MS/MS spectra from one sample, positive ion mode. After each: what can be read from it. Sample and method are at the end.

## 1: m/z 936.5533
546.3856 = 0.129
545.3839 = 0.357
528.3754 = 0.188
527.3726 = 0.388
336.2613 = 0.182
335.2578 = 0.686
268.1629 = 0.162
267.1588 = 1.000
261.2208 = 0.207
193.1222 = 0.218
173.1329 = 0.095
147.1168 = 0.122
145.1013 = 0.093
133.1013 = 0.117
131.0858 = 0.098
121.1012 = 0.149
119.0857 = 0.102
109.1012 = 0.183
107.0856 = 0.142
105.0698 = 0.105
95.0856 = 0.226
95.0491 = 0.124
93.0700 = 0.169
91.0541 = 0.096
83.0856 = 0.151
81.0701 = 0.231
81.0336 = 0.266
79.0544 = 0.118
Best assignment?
By mass alone: 173.1329 C13H17+, 147.1168 C11H15+, 145.1013 C11H13+, 133.1013 C10H13+, 131.0858 C10H11+, 121.1012 C9H13+, 119.0857 C9H11+, 109.1012 C8H13+, 107.0856 C8H11+, 105.0698 C8H9+, 95.0856 C7H11+, 93.0700 C7H9+, 91.0541 C7H7+, 83.0856 C6H11+, 81.0701 C6H9+, 79.0544 C6H7+. RT 5.2 min.

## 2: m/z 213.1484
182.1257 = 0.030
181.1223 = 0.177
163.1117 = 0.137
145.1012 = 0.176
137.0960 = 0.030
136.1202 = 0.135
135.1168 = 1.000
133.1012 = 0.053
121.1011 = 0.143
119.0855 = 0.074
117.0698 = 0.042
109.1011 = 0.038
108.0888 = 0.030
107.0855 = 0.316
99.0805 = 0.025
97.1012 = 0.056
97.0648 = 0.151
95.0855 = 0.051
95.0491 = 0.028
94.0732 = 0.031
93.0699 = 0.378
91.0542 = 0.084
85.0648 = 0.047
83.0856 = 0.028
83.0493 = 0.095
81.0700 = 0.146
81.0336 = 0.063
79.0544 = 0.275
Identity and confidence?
Ion C12H21O3+, likely [M+H]+ of C12H20O3; structure open. RT 5.2 min.
Assigned peaks: 79.0544: C6H7+ | 81.0336: C5H5O+ | 81.0700: C6H9+ | 83.0493: C5H7O+ | 85.0648: C5H9O+ | 91.0542: C7H7+ | 93.0699: C7H9+ | 95.0855: C7H11+ | 97.0648: C6H9O+ | 97.1012: C7H13+ | 107.0855: C8H11+ | 117.0698: C9H9+ (C3H12O3 lost) | 119.0855: C9H11+ (C3H10O3 lost) | 121.1011: C9H13+ (C3H8O3 lost) | 133.1012: C10H13+ (C2H8O3 lost) | 135.1168: C10H15+ (C2H6O3 lost) | 145.1012: C11H13+ (CH8O3 lost) | 163.1117: C11H15O+ (CH6O2 lost) | 181.1223: C11H17O2+ (CH4O lost)

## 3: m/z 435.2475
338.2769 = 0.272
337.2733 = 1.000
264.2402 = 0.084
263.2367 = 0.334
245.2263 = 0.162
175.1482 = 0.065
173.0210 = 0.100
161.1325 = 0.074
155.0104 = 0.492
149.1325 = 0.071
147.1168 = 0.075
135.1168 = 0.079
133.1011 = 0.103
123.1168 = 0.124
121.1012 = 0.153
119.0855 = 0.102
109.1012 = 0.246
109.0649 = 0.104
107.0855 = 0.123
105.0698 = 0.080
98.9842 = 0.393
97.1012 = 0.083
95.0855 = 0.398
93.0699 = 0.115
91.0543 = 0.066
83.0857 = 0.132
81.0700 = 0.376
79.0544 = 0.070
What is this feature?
Tentatively the lipid LPA 18:2 (C21H39O7P, [M+H]+). RT 5.2 min.
Assigned peaks: 79.0544: C6H7+ | 81.0700: C6H9+ | 83.0857: C6H11+ | 91.0543: C7H7+ | 93.0699: C7H9+ | 95.0855: C7H11+ | 97.1012: C7H13+ | 98.9842: H4O4P+ | 105.0698: C8H9+ | 107.0855: C8H11+ | 109.0649: C7H9O+ | 109.1012: C8H13+ | 119.0855: C9H11+ | 121.1012: C9H13+ | 123.1168: C9H15+ | 133.1011: C10H13+ | 135.1168: C10H15+ | 147.1168: C11H15+ | 149.1325: C11H17+ | 155.0104: C3H8O5P+ | 161.1325: C12H17+ | 173.0210: C3H10O6P+ | 175.1482: C13H19+ | 245.2263: C18H29+ | 263.2367: C18H31O+ | 337.2733: C21H37O3+ (H3PO4 lost)

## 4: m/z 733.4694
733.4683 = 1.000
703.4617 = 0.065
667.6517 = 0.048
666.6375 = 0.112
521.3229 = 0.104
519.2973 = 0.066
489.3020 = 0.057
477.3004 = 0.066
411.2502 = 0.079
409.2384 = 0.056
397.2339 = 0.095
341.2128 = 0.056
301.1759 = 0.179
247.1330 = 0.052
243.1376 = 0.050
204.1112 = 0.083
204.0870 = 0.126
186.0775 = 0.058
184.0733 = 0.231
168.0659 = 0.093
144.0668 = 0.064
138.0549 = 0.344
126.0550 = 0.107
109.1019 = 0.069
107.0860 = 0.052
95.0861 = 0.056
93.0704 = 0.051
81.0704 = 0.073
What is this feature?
Mass differences fit CH2O to 703.4617. By mass alone: 109.1019 C8H13+, 107.0860 C8H11+, 95.0861 C7H11+, 93.0704 C7H9+, 81.0704 C6H9+. RT 5.3 min.

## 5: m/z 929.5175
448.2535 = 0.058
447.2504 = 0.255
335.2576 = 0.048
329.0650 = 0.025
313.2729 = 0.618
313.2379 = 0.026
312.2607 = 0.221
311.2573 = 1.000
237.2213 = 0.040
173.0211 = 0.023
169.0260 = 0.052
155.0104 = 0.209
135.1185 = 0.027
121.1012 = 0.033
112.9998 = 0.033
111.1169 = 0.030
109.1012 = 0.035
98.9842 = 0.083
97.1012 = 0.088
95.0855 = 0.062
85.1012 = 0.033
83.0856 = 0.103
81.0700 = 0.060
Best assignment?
By mass alone: 97.1012 C7H13+, 95.0855 C7H11+, 83.0856 C6H11+, 81.0700 C6H9+. RT 5.1 min.

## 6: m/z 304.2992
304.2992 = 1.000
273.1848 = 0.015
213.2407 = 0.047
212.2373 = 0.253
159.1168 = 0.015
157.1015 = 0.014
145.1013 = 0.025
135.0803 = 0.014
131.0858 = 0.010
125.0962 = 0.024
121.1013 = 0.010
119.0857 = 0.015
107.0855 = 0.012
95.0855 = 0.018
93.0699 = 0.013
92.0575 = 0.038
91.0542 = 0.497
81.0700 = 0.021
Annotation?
Likely Benzododecinium, CCCCCCCCCCCC[N+](C)(C)Cc1ccccc1 or a close isomer (C21H38N, [M]+). RT 5.2 min.
Assigned peaks: 81.0700: C6H9+ | 91.0542: C7H7+ | 145.1013: C11H13+ | 212.2373: C14H30N+ (C7H8 lost) | 304.2992: C21H38N+ (precursor)
Ranked candidates for C21H38N [M]+: 0.77 Benzododecinium, CCCCCCCCCCCC[N+](C)(C)Cc1ccccc1 | 0.23 none of these

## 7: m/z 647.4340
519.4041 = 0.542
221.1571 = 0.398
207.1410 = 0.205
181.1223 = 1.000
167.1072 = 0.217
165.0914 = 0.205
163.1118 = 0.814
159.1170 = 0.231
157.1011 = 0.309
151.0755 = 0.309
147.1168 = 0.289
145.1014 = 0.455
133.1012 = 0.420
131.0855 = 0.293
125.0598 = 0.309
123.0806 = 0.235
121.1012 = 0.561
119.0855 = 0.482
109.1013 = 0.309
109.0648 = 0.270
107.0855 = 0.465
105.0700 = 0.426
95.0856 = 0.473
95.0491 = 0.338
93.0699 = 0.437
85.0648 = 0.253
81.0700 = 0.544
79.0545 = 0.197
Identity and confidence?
Formula candidates: C34H63O11+ (score 0.10, explains 95%). By mass alone: 159.1170 C12H15+, 157.1011 C12H13+, 147.1168 C11H15+, 145.1014 C11H13+, 133.1012 C10H13+, 131.0855 C10H11+, 121.1012 C9H13+, 119.0855 C9H11+, 109.1013 C8H13+, 107.0855 C8H11+, 105.0700 C8H9+, 95.0856 C7H11+, 93.0699 C7H9+, 81.0700 C6H9+, 79.0545 C6H7+. RT 5.3 min.

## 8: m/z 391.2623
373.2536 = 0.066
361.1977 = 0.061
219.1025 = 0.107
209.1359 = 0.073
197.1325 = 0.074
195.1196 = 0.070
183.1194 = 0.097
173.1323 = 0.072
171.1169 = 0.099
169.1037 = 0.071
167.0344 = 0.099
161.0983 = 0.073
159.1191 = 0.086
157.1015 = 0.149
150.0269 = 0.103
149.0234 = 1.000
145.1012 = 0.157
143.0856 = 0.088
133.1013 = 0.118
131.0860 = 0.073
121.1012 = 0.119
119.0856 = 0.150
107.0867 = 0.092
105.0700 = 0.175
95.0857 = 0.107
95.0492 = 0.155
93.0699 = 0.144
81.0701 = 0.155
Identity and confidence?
Formula candidates: C19H39N2O4S+ (score 0.38, explains 83%). By mass alone: 173.1323 C13H17+, 171.1169 C13H15+, 157.1015 C12H13+, 145.1012 C11H13+, 143.0856 C11H11+, 133.1013 C10H13+, 131.0860 C10H11+, 121.1012 C9H13+, 119.0856 C9H11+, 105.0700 C8H9+, 95.0857 C7H11+, 93.0699 C7H9+, 81.0701 C6H9+. RT 5.2 min.

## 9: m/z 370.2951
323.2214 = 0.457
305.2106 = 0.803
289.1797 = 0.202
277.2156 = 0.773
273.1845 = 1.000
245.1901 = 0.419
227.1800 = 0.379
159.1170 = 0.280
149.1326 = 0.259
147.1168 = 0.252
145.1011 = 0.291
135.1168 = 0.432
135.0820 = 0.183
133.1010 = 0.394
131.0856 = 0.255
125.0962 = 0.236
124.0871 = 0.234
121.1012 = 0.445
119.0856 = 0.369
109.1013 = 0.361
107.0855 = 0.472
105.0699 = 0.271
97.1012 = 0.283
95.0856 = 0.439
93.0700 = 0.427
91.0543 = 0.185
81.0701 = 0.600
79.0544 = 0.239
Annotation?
The ion is C21H40NO4+. RT 5.2 min.
Assigned peaks: 79.0544: C6H7+ | 81.0701: C6H9+ | 91.0543: C7H7+ | 93.0700: C7H9+ | 95.0856: C7H11+ | 97.1012: C7H13+ | 105.0699: C8H9+ | 107.0855: C8H11+ | 109.1013: C8H13+ | 119.0856: C9H11+ | 121.1012: C9H13+ | 125.0962: C8H13O+ | 131.0856: C10H11+ | 133.1010: C10H13+ | 135.1168: C10H15+ | 145.1011: C11H13+ | 147.1168: C11H15+ | 149.1326: C11H17+ | 159.1170: C12H15+ | 277.2156: C18H29O2+ (C3H11NO2 lost)

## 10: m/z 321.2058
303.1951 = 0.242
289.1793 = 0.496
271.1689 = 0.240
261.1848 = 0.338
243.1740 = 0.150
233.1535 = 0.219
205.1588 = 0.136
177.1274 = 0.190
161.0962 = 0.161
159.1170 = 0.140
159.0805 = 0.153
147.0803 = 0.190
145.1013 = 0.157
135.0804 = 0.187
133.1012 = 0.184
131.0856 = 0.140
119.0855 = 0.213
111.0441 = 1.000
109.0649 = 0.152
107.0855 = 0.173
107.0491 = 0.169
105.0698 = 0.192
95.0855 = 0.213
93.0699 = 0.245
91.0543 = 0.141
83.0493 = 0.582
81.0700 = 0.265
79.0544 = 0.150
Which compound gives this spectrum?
Tentatively the lipid FA 18:5;O2 methyl ester (C19H28O4, [M+H]+). RT 5.2 min.
Assigned peaks: 79.0544: C6H7+ | 81.0700: C6H9+ | 83.0493: C5H7O+ | 91.0543: C7H7+ | 93.0699: C7H9+ | 95.0855: C7H11+ | 105.0698: C8H9+ | 107.0491: C7H7O+ | 107.0855: C8H11+ | 109.0649: C7H9O+ | 111.0441: C6H7O2+ | 119.0855: C9H11+ | 131.0856: C10H11+ | 133.1012: C10H13+ | 135.0804: C9H11O+ | 145.1013: C11H13+ | 147.0803: C10H11O+ | 159.0805: C11H11O+ | 159.1170: C12H15+ | 161.0962: C11H13O+ | 177.1274: C12H17O+ | 205.1588: C14H21O+ | 233.1535: C15H21O2+ (C4H8O2 lost) | 243.1740: C17H23O+ (C2H6O3 lost) | 261.1848: C17H25O2+ (C2H4O2 lost) | 271.1689: C18H23O2+ (CH6O2 lost) | 289.1793: C18H25O3+ (CH4O lost) | 303.1951: C19H27O3+ (H2O lost)

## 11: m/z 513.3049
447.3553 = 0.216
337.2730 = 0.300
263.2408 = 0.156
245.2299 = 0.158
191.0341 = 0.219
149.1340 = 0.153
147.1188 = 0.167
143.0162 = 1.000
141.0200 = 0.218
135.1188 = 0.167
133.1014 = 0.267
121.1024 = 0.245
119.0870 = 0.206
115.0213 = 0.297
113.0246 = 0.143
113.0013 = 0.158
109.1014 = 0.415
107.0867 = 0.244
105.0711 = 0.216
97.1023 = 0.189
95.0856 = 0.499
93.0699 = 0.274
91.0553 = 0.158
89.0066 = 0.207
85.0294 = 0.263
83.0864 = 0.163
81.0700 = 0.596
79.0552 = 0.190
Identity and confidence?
Mass differences fit C6H8O6 to 337.2730. By mass alone: 133.1014 C10H13+, 109.1014 C8H13+, 95.0856 C7H11+, 93.0699 C7H9+, 91.0553 C7H7+, 85.0294 C4H5O2+, 83.0864 C6H11+, 81.0700 C6H9+, 79.0552 C6H7+. Possible markers: 91.0553 (benzyl or tropylium). RT 5.2 min.

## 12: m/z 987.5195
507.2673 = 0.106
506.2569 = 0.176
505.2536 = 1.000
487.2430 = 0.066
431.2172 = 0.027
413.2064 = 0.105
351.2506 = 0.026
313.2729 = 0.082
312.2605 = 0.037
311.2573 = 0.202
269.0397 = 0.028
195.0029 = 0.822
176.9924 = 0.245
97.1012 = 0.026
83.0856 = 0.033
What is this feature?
Tentative composition C44H86NaO18P2+. RT 5.1 min.
Assigned peaks: 176.9924: C3H7NaO5P+ | 195.0029: C3H9NaO6P+ | 313.2729: C19H37O3+

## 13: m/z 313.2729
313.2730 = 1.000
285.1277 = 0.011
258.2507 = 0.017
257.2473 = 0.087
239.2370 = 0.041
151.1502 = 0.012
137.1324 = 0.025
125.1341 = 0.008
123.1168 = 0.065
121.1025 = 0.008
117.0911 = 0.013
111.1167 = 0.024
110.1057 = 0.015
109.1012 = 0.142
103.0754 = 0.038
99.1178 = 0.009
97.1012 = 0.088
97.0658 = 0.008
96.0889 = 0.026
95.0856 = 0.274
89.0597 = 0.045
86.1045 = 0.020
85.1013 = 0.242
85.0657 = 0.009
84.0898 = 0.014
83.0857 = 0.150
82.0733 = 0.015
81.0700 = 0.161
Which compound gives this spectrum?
Tentatively the lipid MG 16:0 (C19H38O4, [M+H-H2O]+). RT 5.1 min.
Assigned peaks: 81.0700: C6H9+ | 83.0857: C6H11+ | 85.1013: C6H13+ | 95.0856: C7H11+ | 97.1012: C7H13+ | 103.0754: C5H11O2+ | 109.1012: C8H13+ | 111.1167: C8H15+ | 117.0911: C6H13O2+ | 123.1168: C9H15+ | 137.1324: C10H17+ | 239.2370: C16H31O+ (C3H6O2 lost) | 257.2473: C16H33O2+ (C3H4O lost) | 313.2730: C19H37O3+ (precursor)

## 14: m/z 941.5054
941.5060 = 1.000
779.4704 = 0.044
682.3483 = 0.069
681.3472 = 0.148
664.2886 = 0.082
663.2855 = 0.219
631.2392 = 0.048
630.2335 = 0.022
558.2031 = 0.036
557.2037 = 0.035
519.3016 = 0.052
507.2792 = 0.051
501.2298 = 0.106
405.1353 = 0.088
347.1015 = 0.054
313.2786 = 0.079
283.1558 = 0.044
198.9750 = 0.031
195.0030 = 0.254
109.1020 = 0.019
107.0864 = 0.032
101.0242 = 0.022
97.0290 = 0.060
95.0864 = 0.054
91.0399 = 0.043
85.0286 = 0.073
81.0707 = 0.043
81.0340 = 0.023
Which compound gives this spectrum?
By mass alone: 109.1020 C8H13+, 107.0864 C8H11+, 101.0242 C4H5O3+, 97.0290 C5H5O2+, 95.0864 C7H11+, 91.0399 C3H7O3+, 85.0286 C4H5O2+, 81.0707 C6H9+, 81.0340 C5H5O+. RT 5.2 min.

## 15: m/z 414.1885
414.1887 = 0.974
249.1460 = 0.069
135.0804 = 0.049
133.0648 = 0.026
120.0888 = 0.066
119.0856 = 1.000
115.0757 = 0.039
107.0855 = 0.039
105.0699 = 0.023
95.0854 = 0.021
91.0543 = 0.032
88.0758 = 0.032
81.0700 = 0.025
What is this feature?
Tentative composition C21H29NNaO6+. RT 5.1 min.
Assigned peaks: 119.0856: C9H11+ | 135.0804: C9H11O+ | 249.1460: C13H22NaO3+ | 414.1887: C21H29NNaO6+ (precursor)

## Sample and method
Species: Zea mays with Bacillus subtilis
Acquired on: Q-Exactive
Preparation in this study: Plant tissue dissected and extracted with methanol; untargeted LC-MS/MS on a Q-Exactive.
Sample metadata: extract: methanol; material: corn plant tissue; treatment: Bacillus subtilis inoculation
Project: Corn-Bacillus Interaction V
